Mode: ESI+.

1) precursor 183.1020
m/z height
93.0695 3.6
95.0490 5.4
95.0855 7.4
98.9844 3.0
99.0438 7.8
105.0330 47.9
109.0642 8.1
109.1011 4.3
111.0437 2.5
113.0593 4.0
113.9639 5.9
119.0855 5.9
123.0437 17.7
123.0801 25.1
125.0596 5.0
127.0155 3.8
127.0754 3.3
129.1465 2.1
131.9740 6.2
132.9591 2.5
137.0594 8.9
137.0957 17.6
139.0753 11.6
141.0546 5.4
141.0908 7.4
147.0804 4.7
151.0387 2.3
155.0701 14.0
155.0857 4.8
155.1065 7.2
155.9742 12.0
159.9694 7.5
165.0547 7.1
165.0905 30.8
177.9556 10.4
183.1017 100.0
Mass differences fit H2O to 165.0905, C2H4 to 155.0701, CH2O2 to 137.0957, C2H4O2 to 123.0801. Low-mass fragments fit 165.0905 C10H13O2+, 141.0908 C8H13O2+, 137.0957 C9H13O+, 137.0594 C8H9O2+, 125.0596 C7H9O2+, 123.0801 C8H11O+, 123.0437 C7H7O2+, 119.0855 C9H11+, 113.0593 C6H9O2+, 111.0437 C6H7O2+, 109.1011 C8H13+, 109.0642 C7H9O+, 99.0438 C5H7O2+, 95.0855 C7H11+, 95.0490 C6H7O+, 93.0695 C7H9+. RT = 15.0 min

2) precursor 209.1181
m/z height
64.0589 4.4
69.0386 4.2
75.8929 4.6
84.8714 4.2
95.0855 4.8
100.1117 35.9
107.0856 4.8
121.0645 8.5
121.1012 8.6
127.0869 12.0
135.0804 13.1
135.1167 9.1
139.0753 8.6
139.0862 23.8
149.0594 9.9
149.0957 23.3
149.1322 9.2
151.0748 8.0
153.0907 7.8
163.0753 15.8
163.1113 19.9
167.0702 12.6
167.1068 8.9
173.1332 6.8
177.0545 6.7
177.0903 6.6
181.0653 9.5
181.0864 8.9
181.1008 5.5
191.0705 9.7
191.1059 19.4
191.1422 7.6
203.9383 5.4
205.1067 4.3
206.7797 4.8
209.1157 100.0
Mass differences fit C2H4 to 181.0864, C3H6 to 167.0702, C2H6O to 163.0753, C2H2O3 to 135.1167. Low-mass fragments fit 163.1113 C11H15O+, 153.0907 C9H13O2+, 151.0748 C9H11O2+, 149.1322 C11H17+, 149.0957 C10H13O+, 135.1167 C10H15+, 121.0645 C8H9O+, 95.0855 C7H11+. RT = 15.1 min

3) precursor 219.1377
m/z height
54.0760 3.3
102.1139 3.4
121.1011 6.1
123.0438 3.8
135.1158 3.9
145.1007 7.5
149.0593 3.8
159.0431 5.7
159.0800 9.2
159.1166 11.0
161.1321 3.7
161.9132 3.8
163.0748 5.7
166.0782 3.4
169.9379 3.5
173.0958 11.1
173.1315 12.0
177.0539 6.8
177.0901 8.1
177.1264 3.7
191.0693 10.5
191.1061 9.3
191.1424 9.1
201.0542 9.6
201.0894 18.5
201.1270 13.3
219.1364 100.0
Tentative composition C14H19O2+. RT = 15.1 min.
Peaks:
  219.1364: C14H19O2+ (precursor)
  201.1270: C14H17O+
  191.1424: C13H19O+
  191.1061: C12H15O2+
  177.1264: C12H17O+
  177.0901: C11H13O2+
  173.1315: C13H17+
  173.0958: C12H13O+
  163.0748: C10H11O2+
  161.1321: C12H17+
  159.1166: C12H15+
  159.0800: C11H11O+
  149.0593: C9H9O2+
  145.1007: C11H13+
  135.1158: C10H15+
  123.0438: C7H7O2+
  121.1011: C9H13+

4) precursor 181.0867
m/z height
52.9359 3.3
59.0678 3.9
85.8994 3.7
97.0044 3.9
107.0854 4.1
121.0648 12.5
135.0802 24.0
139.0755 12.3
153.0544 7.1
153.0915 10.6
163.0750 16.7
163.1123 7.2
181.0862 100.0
Mass differences fit H2O to 163.0750, C2H2O to 139.0755, CH2O2 to 135.0802, C2H4O2 to 121.0648. Low-mass fragments fit 153.0544 C8H9O3+, 135.0802 C9H11O+, 107.0854 C8H11+. RT = 15.4 min

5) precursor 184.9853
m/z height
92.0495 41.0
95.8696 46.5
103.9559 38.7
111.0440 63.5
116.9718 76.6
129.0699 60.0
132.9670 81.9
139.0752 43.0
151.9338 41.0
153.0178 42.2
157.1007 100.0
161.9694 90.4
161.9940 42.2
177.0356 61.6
Likely inorganic or metal-containing ion. This scan alone may not settle the call. RT = 15.5 min

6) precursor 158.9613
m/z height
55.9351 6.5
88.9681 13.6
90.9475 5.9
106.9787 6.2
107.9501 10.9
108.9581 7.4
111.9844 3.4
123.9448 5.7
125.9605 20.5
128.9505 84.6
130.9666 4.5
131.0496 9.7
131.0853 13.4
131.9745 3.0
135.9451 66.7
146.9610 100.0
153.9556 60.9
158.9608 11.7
Likely inorganic or metal-containing ion. RT = 15.7 min

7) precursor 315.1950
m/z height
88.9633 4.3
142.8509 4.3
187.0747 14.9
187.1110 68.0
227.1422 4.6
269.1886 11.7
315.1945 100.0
[M+H]+ of C20H26O3; best candidate, uncertain: CC(C)c1ccc2c(c1)C(=O)CC1C(C)(C(=O)O)CCCC21C. Likely class: Prenol lipids. RT = 15.8 min.
Candidates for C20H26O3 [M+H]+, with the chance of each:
  CC(C)c1ccc2c(c1)C(=O)CC1C(C)(C(=O)O)CCCC21C, p=58%
  CC(C)c1ccc2c(c1)C(=O)CC1C(C)(OC=O)CCCC21C, p=9%
  CC(C)c1cc2c(cc1O)C1(C)CCCC3(C)C(=O)OC(C2)C31, p=5%
  CC(C)c1ccc2c(c1)C(=O)CC1(C)C(C(=O)O)CCCC21C, p=4%
  something else, p=24%
Peaks:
  315.1945: C20H27O3+ (precursor)
  269.1886: C19H25O+
  227.1422: C16H19O+
  187.1110: C13H15O+
  187.0747: C12H11O2+

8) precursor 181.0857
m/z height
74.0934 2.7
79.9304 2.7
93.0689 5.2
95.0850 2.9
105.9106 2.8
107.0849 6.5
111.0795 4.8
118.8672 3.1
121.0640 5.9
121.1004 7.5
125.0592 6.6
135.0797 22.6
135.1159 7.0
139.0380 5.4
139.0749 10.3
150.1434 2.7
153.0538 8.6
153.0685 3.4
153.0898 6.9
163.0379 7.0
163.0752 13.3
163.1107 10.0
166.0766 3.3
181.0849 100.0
Ion C10H13O3+, likely [M+H]+ of C10H12O3; structure open. RT = 15.8 min.
Peaks:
  181.0849: C10H13O3+ (precursor)
  163.0752: C10H11O2+
  153.0898: C9H13O2+
  153.0538: C8H9O3+
  139.0749: C8H11O2+
  139.0380: C7H7O3+
  135.0797: C9H11O+
  125.0592: C7H9O2+
  121.0640: C8H9O+
  111.0795: C7H11O+
  107.0849: C8H11+
  95.0850: C7H11+
  93.0689: C7H9+

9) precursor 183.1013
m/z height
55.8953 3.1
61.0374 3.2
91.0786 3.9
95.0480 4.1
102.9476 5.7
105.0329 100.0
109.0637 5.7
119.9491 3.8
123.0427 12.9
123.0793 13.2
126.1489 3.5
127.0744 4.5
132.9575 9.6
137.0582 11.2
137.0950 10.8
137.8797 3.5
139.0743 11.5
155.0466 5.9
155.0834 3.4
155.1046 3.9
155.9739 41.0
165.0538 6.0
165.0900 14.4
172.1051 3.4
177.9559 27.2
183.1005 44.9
Ion C10H15O3+, likely [M+H]+ of C10H14O3; structure open. RT = 15.9 min.
Peaks:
  183.1005: C10H15O3+ (precursor)
  165.0900: C10H13O2+
  139.0743: C8H11O2+
  137.0950: C9H13O+
  137.0582: C8H9O2+
  127.0744: C7H11O2+
  123.0793: C8H11O+
  123.0427: C7H7O2+
  109.0637: C7H9O+
  105.0329: C7H5O+
  95.0480: C6H7O+

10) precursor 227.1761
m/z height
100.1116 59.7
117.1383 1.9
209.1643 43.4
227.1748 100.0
Mass differences fit H2O to 209.1643. Low-mass fragments fit 100.1116 C6H14N+. RT = 15.9 min

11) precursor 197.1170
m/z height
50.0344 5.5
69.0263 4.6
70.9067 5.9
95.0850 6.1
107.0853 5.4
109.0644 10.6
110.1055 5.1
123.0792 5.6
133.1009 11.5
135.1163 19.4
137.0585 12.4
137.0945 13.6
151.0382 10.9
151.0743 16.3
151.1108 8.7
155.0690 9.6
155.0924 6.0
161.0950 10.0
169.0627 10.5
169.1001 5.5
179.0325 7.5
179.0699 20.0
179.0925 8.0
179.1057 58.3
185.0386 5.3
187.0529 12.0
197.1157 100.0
Likely Loliolide, CC1(C)CC(O)CC2(C)OC(=O)C=C12 or a close isomer (C11H16O3, [M+H]+). Likely class: Benzofurans. RT = 16.0 min.
Candidates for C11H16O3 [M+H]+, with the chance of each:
  Loliolide, CC1(C)CC(O)CC2(C)OC(=O)C=C12, p=41%
  something else, p=59%
Peaks:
  197.1157: C11H17O3+ (precursor)
  179.1057: C11H15O2+
  161.0950: C11H13O+
  155.0690: C8H11O3+
  151.1108: C10H15O+
  151.0743: C9H11O2+
  137.0945: C9H13O+
  137.0585: C8H9O2+
  135.1163: C10H15+
  133.1009: C10H13+
  123.0792: C8H11O+
  109.0644: C7H9O+
  107.0853: C8H11+
  95.0850: C7H11+

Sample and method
Source given for the study: environmental samples
MS platform: LTQ Orbitrap Elite
Study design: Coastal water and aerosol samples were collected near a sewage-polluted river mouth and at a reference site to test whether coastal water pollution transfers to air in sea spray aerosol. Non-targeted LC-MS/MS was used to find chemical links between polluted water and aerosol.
This injection: material: sea spray aerosol on filter
Title: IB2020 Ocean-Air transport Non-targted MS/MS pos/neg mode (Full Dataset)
